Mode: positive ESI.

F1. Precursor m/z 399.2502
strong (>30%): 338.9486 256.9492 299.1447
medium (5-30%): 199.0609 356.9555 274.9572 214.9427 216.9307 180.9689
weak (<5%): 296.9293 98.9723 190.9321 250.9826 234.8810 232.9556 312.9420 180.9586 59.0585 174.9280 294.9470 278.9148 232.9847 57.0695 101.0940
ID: Ion formula C18H40O7P+; adduct and structure open. A better scan would help confirm this. Some main peaks are unassigned, so the spectrum may be mixed. It comes off at 15 s.

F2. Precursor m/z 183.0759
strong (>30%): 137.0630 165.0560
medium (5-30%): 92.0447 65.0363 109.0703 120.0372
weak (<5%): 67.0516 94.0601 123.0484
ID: Ion formula C8H11N2O3+; adduct and structure open. A better scan would help confirm this. Some main peaks are unassigned, so the spectrum may be mixed. It comes off at 21 s.

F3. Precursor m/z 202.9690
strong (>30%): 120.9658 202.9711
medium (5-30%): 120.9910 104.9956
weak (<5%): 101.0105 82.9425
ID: Likely salt cluster ion: C2H6O6PNa2+. It comes off at 22 s.

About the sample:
Organism: Homo sapiens
Material: plasma
Clinical group: metabolic syndrome
Time: visit 1
Dataset: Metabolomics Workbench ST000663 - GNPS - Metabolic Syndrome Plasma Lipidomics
